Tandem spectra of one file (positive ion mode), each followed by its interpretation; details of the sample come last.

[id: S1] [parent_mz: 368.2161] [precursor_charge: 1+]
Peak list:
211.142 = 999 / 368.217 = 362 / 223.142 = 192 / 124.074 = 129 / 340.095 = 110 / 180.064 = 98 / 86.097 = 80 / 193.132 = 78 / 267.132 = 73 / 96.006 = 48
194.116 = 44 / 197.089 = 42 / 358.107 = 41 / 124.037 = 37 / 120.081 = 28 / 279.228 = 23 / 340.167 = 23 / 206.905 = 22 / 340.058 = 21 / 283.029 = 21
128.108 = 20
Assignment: C16H31N3NaO5+; most likely C16H31N3O5 as [M+Na]+. No structure assigned. Retention time: 2.6 min.
Assigned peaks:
- 86.097 = C5H12N+
- 96.006 = C2H3NNaO2+
- 124.074 = C5H11NNaO+
- 180.064 = C7H11NNaO3+ (C9H20N2O2 lost)
- 193.132 = C9H18N2NaO+ (C7H13NO4 lost)
- 194.116 = C9H17NNaO2+ (C7H14N2O3 lost)
- 197.089 = C7H14N2NaO3+ (C9H17NO2 lost)
- 211.142 = C9H20N2NaO2+ (C7H11NO3 lost)
- 223.142 = C10H20N2NaO2+ (C6H11NO3 lost)
- 267.132 = C11H20N2NaO4+ (C5H11NO lost)
- 368.217 = precursor

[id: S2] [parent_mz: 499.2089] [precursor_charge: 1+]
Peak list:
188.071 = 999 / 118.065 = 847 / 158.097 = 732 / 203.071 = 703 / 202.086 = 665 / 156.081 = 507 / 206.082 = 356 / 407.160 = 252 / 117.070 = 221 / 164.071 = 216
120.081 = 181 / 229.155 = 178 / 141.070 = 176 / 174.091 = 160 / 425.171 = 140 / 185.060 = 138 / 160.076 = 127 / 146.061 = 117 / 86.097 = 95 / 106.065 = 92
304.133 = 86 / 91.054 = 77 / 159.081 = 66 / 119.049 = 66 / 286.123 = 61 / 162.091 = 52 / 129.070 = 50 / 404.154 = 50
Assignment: Low-mass fragments fit 158.097 C11H12N+, 156.081 C11H10N+, 141.070 C11H9+, 129.070 C10H9+, 120.081 C8H10N+, 118.065 C8H8N+, 117.070 C9H9+, 106.065 C7H8N+, 91.054 C7H7+, 86.097 C5H12N+. Retention time: 2.9 min.

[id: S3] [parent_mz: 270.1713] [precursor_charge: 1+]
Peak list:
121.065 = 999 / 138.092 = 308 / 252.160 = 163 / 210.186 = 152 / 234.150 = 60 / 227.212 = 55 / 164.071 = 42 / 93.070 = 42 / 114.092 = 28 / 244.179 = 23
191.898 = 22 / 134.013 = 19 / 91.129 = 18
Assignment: C14H24NO4+; most likely C14H23NO4 as [M+H]+. No structure assigned. Retention time: 3.1 min.
Assigned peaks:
- 93.070 = C7H9+ (C7H15NO4 lost)
- 121.065 = C8H9O+ (C6H15NO3 lost)
- 138.092 = C8H12NO+ (C6H12O3 lost)
- 234.150 = C14H20NO2+ (2 H2O lost)
- 252.160 = C14H22NO3+ (H2O lost)

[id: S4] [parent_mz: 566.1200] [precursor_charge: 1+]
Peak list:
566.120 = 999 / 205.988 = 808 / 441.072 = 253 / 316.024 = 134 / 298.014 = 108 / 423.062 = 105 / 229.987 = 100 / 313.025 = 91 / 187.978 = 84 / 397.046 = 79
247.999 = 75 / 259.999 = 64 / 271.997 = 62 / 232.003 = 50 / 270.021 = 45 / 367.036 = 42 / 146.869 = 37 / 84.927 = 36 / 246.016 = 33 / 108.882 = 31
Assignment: Formula candidates: C21H28NO15S+ (score 0.13, explains 90%). Retention time: 3.6 min.

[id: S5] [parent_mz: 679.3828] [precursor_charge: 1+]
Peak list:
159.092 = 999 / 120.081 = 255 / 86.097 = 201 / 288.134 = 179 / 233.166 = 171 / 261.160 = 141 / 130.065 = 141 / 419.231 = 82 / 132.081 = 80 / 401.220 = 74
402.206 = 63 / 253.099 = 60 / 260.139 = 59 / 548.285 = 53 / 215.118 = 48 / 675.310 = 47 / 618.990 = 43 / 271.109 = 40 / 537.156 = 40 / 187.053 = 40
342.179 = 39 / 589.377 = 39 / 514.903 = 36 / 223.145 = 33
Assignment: C36H51N6O7+; most likely C36H50N6O7 as [M+H]+. No structure assigned. Retention time: 3.6 min.
Assigned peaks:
- 86.097 = C5H12N+
- 120.081 = C8H10N+
- 130.065 = C9H8N+
- 132.081 = C9H10N+
- 159.092 = C10H11N2+
- 215.118 = C13H15N2O+
- 233.166 = C14H21N2O+
- 260.139 = C14H18N3O2+
- 261.160 = C15H21N2O2+
- 271.109 = C15H15N2O3+
- 288.134 = C15H18N3O3+
- 402.206 = C26H28NO3+
- 548.285 = C30H38N5O5+ (C6H13NO2 lost)

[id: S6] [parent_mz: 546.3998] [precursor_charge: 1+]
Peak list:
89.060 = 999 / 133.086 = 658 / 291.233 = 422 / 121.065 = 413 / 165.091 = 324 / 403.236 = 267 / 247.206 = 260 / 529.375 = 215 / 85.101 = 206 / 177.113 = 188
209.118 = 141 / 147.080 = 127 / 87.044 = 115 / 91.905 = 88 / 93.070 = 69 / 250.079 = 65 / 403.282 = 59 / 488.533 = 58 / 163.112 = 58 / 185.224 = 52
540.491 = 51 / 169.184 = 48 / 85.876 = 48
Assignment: [M+NH4]+ of C29H52O8; a weak lead is CCCCCCCCCc1ccc(OCCOCCOCCOCCOCCOCCOCCO)cc1 or something close to it. Class: Benzene and substituted derivatives. Retention time: 5.4 min.
Ranked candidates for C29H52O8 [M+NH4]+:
- CCCCCCCCCc1ccc(OCCOCCOCCOCCOCCOCCOCCO)cc1, p=22%
- CCCCCCC(C)(C)c1ccc(OCCOCCOCCOCCOCCOCCOCCO)cc1, p=18%
- something else, p=60%
Assigned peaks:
- 85.101 = C6H13+
- 87.044 = C4H7O2+
- 93.070 = C7H9+
- 121.065 = C8H9O+
- 147.080 = C10H11O+
- 163.112 = C11H15O+
- 165.091 = C10H13O2+
- 209.118 = C12H17O3+
- 247.206 = C17H27O+
- 291.233 = C19H31O2+
- 529.375 = C29H53O8+ (NH3 lost)

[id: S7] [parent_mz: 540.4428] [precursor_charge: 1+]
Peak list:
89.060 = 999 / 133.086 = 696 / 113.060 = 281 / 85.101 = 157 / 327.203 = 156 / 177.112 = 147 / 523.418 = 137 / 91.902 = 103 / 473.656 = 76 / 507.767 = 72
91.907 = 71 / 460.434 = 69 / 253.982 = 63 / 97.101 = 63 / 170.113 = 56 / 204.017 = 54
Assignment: [M+NH4]+ of C28H58O8; a weak lead is CCCCCCCCCCCCCCOCCOCCOCCOCCOCCOCCOCCO or something close to it. Class: Organooxygen compounds. Retention time: 5.7 min.
Ranked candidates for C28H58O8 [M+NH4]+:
- CCCCCCCCCCCCCCOCCOCCOCCOCCOCCOCCOCCO, p=52%
- something else, p=48%
Assigned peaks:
- 85.101 = C6H13+
- 97.101 = C7H13+
- 113.060 = C6H9O2+
- 327.203 = C14H31O8+
- 460.434 = C27H58NO4+ (CH4O4 lost)
- 523.418 = C28H59O8+ (NH3 lost)

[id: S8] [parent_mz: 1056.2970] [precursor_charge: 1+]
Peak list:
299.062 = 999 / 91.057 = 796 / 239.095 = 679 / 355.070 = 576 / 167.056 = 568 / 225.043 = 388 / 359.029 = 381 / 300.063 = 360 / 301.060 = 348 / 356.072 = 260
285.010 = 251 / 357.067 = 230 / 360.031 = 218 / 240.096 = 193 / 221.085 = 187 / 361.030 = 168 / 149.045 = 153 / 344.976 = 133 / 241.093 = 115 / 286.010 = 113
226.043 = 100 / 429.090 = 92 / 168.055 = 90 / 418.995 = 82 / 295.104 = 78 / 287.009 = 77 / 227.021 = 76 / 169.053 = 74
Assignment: Likely siloxane background ion. Retention time: 6.0 min.

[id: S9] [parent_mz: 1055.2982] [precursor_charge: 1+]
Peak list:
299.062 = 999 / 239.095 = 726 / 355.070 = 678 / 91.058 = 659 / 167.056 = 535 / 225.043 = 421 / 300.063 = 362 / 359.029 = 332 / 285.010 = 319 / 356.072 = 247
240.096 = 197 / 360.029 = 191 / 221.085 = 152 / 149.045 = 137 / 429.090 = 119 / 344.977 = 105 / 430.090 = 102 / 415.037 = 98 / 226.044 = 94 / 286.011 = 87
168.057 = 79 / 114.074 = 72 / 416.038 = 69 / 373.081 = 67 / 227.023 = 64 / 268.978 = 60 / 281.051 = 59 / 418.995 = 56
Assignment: Likely siloxane background ion. Retention time: 6.1 min.

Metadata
Species: Bacillus subtilis
MS platform: Q Exactive
Data set: Bacillus-Fungus interaction IV
MassIVE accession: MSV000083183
